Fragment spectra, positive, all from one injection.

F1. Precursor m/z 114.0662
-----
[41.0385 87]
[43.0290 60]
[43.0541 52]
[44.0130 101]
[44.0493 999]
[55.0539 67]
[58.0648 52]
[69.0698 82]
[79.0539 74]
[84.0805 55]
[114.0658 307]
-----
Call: Tentatively Creatinine, CN1CC(=O)NC1=N or a related isomer (C4H7N3O, [M+H]+). (p = 0.68) The spectrum may be mixed. RT 12.3 min. CE 35.
Chance of each structure for C4H7N3O [M+H]+: Creatinine, CN1CC(=O)NC1=N 0.34; none of these 0.66
Peak assignments: 41.0385 C3H5+ loss of CH3N3O; 43.0541 C3H7+ loss of CHN3O; 44.0130 CH2NO+ loss of C3H6N2; 44.0493 C2H6N+ loss of C2H2N2O; 58.0648 C3H8N+ loss of CN2O; 114.0658 C4H8N3O+ (precursor)

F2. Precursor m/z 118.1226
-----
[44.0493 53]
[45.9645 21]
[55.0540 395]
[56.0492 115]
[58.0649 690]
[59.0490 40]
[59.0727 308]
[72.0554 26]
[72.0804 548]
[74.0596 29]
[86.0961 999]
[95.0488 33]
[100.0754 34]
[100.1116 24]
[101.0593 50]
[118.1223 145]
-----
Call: Ion C6H16NO+, likely [M+H]+ of C6H15NO; structure open. (p = 0.76) The spectrum may be mixed. RT 8.3 min. CE 35.
Peak assignments: 44.0493 C2H6N+ loss of C4H10O; 55.0540 C4H7+ loss of C2H9NO; 56.0492 C3H6N+ loss of C3H10O; 58.0649 C3H8N+ loss of C3H8O; 59.0490 C3H7O+ loss of C3H9N; 72.0804 C4H10N+ loss of C2H6O; 86.0961 C5H12N+ loss of CH4O; 118.1223 C6H16NO+ (precursor)

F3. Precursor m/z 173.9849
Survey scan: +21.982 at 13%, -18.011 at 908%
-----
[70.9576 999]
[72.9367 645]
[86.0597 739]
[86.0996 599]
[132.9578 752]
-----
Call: Likely inorganic or metal-containing ion. (p = 0.65). RT 10.7 min. CE 35.

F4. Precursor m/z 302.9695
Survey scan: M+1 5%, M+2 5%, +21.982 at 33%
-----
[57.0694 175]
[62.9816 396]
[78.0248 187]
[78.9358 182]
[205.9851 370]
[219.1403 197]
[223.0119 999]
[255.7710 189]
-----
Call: Mass differences fit SO3 to 223.0119. By mass alone: 57.0694 C4H9+. No formula scored well. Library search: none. RT 8.3 min. CE 35.

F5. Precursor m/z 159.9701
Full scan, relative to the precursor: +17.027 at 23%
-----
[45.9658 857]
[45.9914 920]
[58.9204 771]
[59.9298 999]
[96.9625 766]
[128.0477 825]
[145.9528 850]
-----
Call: Likely inorganic or metal-containing ion. (p = 0.65). RT 11.3 min. CE 35.

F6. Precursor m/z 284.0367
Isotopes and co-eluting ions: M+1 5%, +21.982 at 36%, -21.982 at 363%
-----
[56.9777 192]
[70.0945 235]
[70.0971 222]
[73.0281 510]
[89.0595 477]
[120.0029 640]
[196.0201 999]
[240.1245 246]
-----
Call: By mass alone: 89.0595 C4H9O2+, 73.0281 C3H5O2+. Possible markers: 89.0595 (polyethylene glycol unit). No formula scored well. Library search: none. RT 8.4 min. CE 35.

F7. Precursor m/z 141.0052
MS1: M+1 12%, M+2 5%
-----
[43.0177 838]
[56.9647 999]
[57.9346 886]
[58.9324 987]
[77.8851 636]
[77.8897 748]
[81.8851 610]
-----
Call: Likely inorganic or metal-containing ion. (p = 0.65). RT 11.3 min. CE 35.

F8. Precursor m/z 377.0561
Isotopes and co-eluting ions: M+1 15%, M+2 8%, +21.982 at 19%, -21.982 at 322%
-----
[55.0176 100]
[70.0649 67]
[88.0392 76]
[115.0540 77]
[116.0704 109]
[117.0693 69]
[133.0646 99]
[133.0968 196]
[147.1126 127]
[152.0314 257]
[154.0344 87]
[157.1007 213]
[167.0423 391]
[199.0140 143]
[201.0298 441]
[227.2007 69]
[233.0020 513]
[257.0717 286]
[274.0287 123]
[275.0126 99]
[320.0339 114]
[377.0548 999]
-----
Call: Ion formula probably C10H18N4NaO6S2+. (p = 0.61). RT 9.4 min. CE 35.
Chance of each structure for C10H18N4O6S2 [M+Na]+: Cys-Gly disulfide, NC(CSSCC(N)C(=O)NCC(=O)O)C(=O)NCC(=O)O 0.42; none of these 0.58
Peak assignments: 55.0176 C3H3O+; 70.0649 C4H8N+; 88.0392 C3H6NO2+; 116.0704 C5H10NO2+; 133.0968 C5H13N2O2+; 147.1126 C6H15N2O2+; 201.0298 C5H10N2NaO3S+; 233.0020 C5H10N2NaO3S2+; 257.0717 C6H17N4O3S2+; 274.0287 C7H13N3NaO3S2+; 275.0126 C7H12N2NaO4S2+; 320.0339 C8H15N3NaO5S2+ loss of C2H3NO; 377.0548 C10H18N4NaO6S2+ (precursor)

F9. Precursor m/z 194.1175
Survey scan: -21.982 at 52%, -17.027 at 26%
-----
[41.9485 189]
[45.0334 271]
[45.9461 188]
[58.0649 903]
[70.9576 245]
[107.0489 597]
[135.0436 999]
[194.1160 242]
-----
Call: Mass differences fit C3H9N to 135.0436. By mass alone: 107.0489 C7H7O+, 58.0649 C3H8N+, 45.0334 C2H5O+. No formula scored well. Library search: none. RT 12.4 min. CE 35.

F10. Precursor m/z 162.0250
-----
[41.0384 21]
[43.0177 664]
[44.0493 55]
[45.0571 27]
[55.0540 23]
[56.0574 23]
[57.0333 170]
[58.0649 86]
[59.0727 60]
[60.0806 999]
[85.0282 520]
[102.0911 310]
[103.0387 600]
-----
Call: No formula scored well. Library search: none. The spectrum may be mixed. RT 8.2 min. CE 35.

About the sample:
Organism or sample type: Homo sapiens
Mass spectrometer: Thermo Orbitrap Fusion Lumos Tribrid
Sample: clinical group: leukemia, short-term responder to CD19 CAR T therapy; material: bone marrow serum; time: day 28 after CAR T infusion; treatment: CD19 CAR T cell therapy; method: HILIC positive; sample source: Bone marrow serum
Study: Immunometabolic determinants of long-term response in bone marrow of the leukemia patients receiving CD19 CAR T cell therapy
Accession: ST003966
